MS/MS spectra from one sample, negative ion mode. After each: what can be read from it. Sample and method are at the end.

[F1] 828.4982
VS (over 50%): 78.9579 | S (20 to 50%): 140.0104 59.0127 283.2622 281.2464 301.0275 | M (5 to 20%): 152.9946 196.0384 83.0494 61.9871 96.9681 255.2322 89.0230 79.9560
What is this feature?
No confident formula. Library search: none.

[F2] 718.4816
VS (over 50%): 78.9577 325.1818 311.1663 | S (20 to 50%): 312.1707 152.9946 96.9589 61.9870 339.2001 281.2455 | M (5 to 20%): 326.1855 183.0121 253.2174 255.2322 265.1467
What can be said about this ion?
Best ion formula, uncertain: C41H69NO7P-. This ion alone may not settle the call. (p = 0.87).
Annotated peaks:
325.1818 = C24H23N-•
311.1663 = C23H21N-•
281.2455 = C18H33O2-
255.2322 = C16H31O2-
78.9577 = O3P-

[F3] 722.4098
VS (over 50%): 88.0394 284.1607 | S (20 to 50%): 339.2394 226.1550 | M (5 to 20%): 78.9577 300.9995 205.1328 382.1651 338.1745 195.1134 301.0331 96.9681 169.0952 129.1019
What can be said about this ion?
No confident formula. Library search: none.

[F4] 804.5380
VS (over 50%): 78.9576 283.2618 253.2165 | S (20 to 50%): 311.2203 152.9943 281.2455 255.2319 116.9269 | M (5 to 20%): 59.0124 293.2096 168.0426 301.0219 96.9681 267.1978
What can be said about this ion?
Best ion formula, uncertain: C42H79NO11P-. Likely class: Glycerophospholipids. (p = 0.82).
Annotated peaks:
311.2203 = C18H31O4-
293.2096 = C18H29O3-
283.2618 = C18H35O2-
281.2455 = C18H33O2-
267.1978 = C19H25N-•
255.2319 = C16H31O2-
253.2165 = C16H29O2-
168.0426 = C4H11NO4P-
96.9681 = H2O4P-
78.9576 = O3P-
59.0124 = C2H3O2-

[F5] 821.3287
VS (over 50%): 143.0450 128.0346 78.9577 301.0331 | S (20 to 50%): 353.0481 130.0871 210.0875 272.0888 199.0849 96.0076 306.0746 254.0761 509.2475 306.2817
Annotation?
No confident formula. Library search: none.

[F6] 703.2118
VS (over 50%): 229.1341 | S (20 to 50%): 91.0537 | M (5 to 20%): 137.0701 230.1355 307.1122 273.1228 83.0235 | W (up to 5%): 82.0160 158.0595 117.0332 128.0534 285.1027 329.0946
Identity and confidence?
Best ion formula, uncertain: C32H39N4O10S2-.

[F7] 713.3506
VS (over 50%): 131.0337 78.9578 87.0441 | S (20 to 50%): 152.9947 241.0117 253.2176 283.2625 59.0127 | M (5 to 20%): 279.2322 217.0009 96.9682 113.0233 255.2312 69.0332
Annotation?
A weak lead: PI 23:1;O2, C32H59O15P, [M-H]-. (p = 0.64).
Annotated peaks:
283.2625 = C18H35O2-
279.2322 = C18H31O2-
255.2312 = C16H31O2-
131.0337 = C5H7O4-
113.0233 = C5H5O3-
96.9682 = H2O4P-
87.0441 = C4H7O2-
78.9578 = O3P-
69.0332 = C4H5O-
59.0127 = C2H3O2-

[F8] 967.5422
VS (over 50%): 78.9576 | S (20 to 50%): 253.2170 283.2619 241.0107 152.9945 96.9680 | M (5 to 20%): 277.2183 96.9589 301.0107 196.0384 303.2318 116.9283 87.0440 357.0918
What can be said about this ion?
No confident formula. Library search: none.

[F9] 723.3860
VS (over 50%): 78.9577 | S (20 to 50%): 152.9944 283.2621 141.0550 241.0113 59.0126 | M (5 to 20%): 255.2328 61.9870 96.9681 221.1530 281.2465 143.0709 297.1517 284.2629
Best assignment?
No confident formula. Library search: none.

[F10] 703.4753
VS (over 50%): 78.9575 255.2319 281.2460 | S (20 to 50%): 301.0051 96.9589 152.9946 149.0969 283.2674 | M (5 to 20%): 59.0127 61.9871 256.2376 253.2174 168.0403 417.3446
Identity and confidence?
No confident formula. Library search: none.

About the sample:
Species named by the depositors: Rattus norvegicus
Mass spectrometer: Thermo Q Exactive HF-X Orbitrap
Preparation in this study: Cells washed with PBS, quenched in methanol, extracted with methanol:water 4:1 by freeze-thaw, reconstituted in methanol:water 7:3. HSS T3 reversed-phase UPLC, Q Exactive HF-X, positive and negative ESI, full scan m/z 75-1000 with data-dependent MS2.
Run details: method: negative ion mode, reversed phase HSS T3; material: Rat H9C2 cell line; chromatography: Reversed phase; ACQUITY UPLC HSS T3 (100 x 2.1mm,1.8um)
Project: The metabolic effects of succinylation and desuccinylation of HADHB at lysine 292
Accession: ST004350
